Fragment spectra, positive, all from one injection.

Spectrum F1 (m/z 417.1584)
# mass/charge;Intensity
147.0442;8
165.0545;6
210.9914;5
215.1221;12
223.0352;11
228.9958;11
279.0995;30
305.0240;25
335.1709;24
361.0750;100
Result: Ion formula probably C19H31O6P2+. This scan alone may not settle the call. Much of the strong signal is not assigned to this ion. tR 12.5 min.

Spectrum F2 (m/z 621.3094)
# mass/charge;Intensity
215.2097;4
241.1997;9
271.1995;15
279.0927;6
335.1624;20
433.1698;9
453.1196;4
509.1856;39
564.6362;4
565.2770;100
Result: The ion is C33H51O7P2+. This scan alone may not settle the call. Much of the strong signal is not assigned to this ion. tR 12.5 min.

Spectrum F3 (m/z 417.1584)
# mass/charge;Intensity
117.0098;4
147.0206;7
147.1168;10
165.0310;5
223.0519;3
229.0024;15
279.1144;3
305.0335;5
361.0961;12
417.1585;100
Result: Tentatively CC(C)(C)c1ccc(OP2OCC3(COP(O)OC3)CO2)c(C(C)(C)C)c1 (C19H30O6P2, [M+H]+). tR 12.6 min.
Annotated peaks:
417.1585 C19H31O6P2+ precursor
361.0961 C15H23O6P2+
305.0335 C11H15O6P2+
279.1144 C15H20O3P+
229.0024 C5H11O6P2+
223.0519 C11H12O3P+
147.1168 C11H15+
147.0206 C5H8O3P+
Ranked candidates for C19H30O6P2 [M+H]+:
CC(C)(C)c1ccc(OP2OCC3(COP(O)OC3)CO2)c(C(C)(C)C)c1 58%
not listed 42%

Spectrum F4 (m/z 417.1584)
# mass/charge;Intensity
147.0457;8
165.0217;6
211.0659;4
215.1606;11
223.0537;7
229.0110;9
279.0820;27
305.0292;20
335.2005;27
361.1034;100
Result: Ion formula probably C19H31O6P2+. This scan alone may not settle the call. Much of the strong signal is not assigned to this ion. tR 12.6 min.

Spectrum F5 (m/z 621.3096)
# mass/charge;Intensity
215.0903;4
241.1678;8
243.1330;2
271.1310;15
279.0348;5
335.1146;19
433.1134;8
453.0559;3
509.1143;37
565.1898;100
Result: The ion is C33H51O7P2+. This scan alone may not settle the call. Much of the strong signal is not assigned to this ion. tR 12.7 min.

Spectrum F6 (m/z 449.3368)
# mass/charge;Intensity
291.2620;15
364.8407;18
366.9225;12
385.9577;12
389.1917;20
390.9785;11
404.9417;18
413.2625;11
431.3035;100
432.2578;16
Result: Ion formula probably C26H45N2O4+. This scan alone may not settle the call. tR 12.8 min.

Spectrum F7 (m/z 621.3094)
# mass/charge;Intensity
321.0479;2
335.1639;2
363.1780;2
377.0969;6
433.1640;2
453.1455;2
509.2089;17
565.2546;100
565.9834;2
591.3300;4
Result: The ion is C33H51O7P2+. This scan alone may not settle the call. Much of the strong signal is not assigned to this ion. tR 12.8 min.

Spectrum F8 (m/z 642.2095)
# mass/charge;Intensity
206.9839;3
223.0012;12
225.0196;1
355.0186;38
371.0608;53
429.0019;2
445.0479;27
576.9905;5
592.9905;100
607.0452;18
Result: Likely siloxane background ion. This scan alone may not settle the call. tR 12.9 min.

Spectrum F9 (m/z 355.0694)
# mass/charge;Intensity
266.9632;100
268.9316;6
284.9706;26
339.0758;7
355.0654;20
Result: Likely inorganic or metal-containing ion. tR 13.0 min.

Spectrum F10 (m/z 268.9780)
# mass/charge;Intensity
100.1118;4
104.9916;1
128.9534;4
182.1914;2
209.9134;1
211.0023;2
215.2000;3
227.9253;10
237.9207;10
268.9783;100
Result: Likely inorganic or metal-containing ion. tR 13.1 min.

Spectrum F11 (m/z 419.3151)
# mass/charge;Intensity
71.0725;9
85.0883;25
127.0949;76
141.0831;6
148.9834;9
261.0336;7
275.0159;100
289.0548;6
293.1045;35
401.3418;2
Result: Ion formula probably C26H43O4+. This scan alone may not settle the call. Much of the strong signal is not assigned to this ion. tR 13.3 min.

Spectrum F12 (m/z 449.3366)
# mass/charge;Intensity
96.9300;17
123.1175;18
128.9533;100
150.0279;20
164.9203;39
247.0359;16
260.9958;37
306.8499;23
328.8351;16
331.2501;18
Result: Ion formula probably C26H45N2O4+. This scan alone may not settle the call. tR 13.4 min.

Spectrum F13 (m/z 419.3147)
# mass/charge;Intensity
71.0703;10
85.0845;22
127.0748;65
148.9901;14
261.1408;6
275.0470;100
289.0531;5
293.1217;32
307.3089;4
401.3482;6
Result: The ion is C26H43O4+. This scan alone may not settle the call. Much of the strong signal is not assigned to this ion. tR 13.5 min.

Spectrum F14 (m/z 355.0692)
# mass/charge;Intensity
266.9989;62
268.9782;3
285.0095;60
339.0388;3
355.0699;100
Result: Likely siloxane background ion. tR 13.7 min.

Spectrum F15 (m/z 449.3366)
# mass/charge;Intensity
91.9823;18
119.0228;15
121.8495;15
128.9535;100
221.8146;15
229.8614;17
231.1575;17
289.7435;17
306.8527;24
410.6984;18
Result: Ion formula probably C26H45N2O4+. This scan alone may not settle the call. tR 13.9 min.

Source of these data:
Sample origin: Homo sapiens
Preparation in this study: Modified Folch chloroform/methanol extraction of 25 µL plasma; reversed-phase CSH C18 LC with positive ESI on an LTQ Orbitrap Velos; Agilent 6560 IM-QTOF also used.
Extract: modified Folch chloroform/methanol
Material: plasma
Method: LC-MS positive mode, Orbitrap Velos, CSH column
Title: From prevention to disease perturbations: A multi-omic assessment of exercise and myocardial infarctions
